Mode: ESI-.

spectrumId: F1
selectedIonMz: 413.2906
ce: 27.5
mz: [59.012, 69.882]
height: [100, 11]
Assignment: Likely formula C23H42O6 ([M-H]-, ion C23H41O6-).

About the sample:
Source given for the study: Wisteria sinensis
Mass spectrometer: Q Exactive
Title: Reference metabolome of Wisteria sinensis, several tissues, redundant spectra removed
